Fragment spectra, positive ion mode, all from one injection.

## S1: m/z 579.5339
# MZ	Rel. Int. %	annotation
579.5345	100.0	C37H71O4+ precursor
57.0708	48.0	C4H9+
95.0859	25.6	C7H11+
71.0862	25.1	C5H11+
81.0705	19.2	C6H9+
67.0549	18.3	C5H7+
109.1016	14.5	C8H13+
85.1019	11.8	C6H13+
83.0861	11.4	C6H11+
55.0551	9.7	C4H7+
69.0705	9.1	C5H9+
97.1015	8.4	C7H13+
264.8967	5.0
93.0693	4.9	C7H9+
356.2399	4.9
337.1990	4.6
236.2398	4.6
275.9530	4.4
99.9141	4.4
-> Ion C37H71O4+, likely [M+H-H2O]+ of C37H72O5; structure open. Likely class: Glycerolipids. Eluted at 555 s. CE 40.

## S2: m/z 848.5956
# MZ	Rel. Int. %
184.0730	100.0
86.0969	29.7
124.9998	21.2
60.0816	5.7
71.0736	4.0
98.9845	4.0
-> Fragments with one fitting formula: 86.0969 C5H12N+, 60.0816 C3H10N+. No confident formula. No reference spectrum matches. The spectrum may be mixed. Eluted at 554 s. CE 40.

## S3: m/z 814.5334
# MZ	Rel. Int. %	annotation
184.0731	100.0
186.0775	41.5	C8H12NO4+
185.0767	39.5
86.0970	38.1	C5H12N+
124.9999	25.5
87.1002	13.3
60.0816	9.3	C3H10N+
127.0041	7.9
187.0809	7.7
673.5161	6.0
71.0737	5.9
98.9845	5.6
120.9663	5.6
164.0080	5.0	C2H8NNaO4P+
771.4935	4.0	C43H73NaO8P+ (loss of C2H5N)
126.0032	4.0
-> Tentative composition C45H78NNaO8P+. The spectrum may be mixed. Eluted at 555 s. CE 40.

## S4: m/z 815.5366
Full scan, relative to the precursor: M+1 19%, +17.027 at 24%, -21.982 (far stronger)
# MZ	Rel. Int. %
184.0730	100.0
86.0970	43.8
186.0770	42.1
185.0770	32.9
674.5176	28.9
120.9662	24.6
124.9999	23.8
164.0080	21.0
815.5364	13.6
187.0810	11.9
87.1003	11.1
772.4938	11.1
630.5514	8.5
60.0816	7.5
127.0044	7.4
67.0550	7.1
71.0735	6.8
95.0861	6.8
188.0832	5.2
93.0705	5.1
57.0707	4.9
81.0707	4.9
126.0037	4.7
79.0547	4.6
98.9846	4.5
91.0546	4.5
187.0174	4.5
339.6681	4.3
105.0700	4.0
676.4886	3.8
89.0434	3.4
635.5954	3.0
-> Mass differences fit C2H8NO4P to 674.5176. Fragments with one fitting formula: 95.0861 C7H11+, 93.0705 C7H9+, 86.0970 C5H12N+, 67.0550 C5H7+, 60.0816 C3H10N+. No confident formula. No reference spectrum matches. Eluted at 558 s. CE 40.

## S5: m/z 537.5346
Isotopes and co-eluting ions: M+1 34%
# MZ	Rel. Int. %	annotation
282.2784	100.0	C18H36NO+
281.2947	31.0	C18H37N2+
299.3053	25.5	C18H39N2O+
537.5345	12.7	C34H69N2O2+ precursor
57.0707	4.0	C4H9+
-> [M+H]+ of C34H68N2O2; a weak lead is N-[2-(hexadecanoylamino)ethyl]hexadecanamide, CCCCCCCCCCCCCCCC(=O)NCCNC(=O)CCCCCCCCCCCCCCC or something close to it. Likely class: Fatty Acyls. Eluted at 556 s. CE 40.
Candidates for C34H68N2O2 [M+H]+, with the chance of each: N-[2-(hexadecanoylamino)ethyl]hexadecanamide, CCCCCCCCCCCCCCCC(=O)NCCNC(=O)CCCCCCCCCCCCCCC (0.47) | 2-hexyl-N-[2-(2-hexyldecanoylamino)ethyl]decanamide, CCCCCCCCC(CCCCCC)C(=O)NCCNC(=O)C(CCCCCC)CCCCCCCC (0.04) | not listed (0.49)

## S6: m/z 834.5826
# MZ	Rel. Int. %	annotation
184.0730	100.0
86.0970	29.0	C5H12N+
124.9999	20.9	C2H6O4P+
60.0816	5.6	C3H10N+
98.9845	4.0	H4O4P+
71.0737	3.8
-> A weak lead: PC 36:2;O3, C44H84NO11P, [M+H]+. The spectrum may be mixed. Eluted at 555 s. CE 40.

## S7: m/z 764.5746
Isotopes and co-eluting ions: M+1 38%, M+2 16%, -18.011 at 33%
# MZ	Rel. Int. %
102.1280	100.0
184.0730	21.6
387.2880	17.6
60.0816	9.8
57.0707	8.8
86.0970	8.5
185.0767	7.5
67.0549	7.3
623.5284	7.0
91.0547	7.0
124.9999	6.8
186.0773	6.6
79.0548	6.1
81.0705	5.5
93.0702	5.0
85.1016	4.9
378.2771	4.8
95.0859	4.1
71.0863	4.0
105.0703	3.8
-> Fragments with one fitting formula: 102.1280 C6H16N+, 93.0702 C7H9+, 91.0547 C7H7+, 86.0970 C5H12N+, 81.0705 C6H9+, 79.0548 C6H7+, 67.0549 C5H7+, 60.0816 C3H10N+, 57.0707 C4H9+. No confident formula. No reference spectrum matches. Eluted at 559 s. CE 40.

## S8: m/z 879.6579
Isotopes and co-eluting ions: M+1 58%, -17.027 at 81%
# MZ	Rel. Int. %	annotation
651.5341	100.0
88.1126	60.2	C5H14N+
91.0547	10.6	C7H7+
67.0550	7.6	C5H7+
79.0549	7.5	C6H7+
81.0705	7.4	C6H9+
95.0862	6.5	C7H11+
93.0704	5.1	C7H9+
117.0701	4.5	C9H9+
105.0701	4.5	C8H9+
71.0862	3.8
131.0855	3.6
-> Tentative composition C50H92N2O8P+. This ion alone may not settle the call. Eluted at 555 s. CE 40.

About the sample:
Organism: Mus musculus
Acquired on: Thermo Q Exactive Plus Orbitrap
Genotype: Fgf21 floxed control (wild type)
Method: positive ion mode, reversed phase C18
Treatment: transverse aortic constriction
Material: heart
Time: 2 weeks post-surgery
Sample metadata: surgery: TAC
Study: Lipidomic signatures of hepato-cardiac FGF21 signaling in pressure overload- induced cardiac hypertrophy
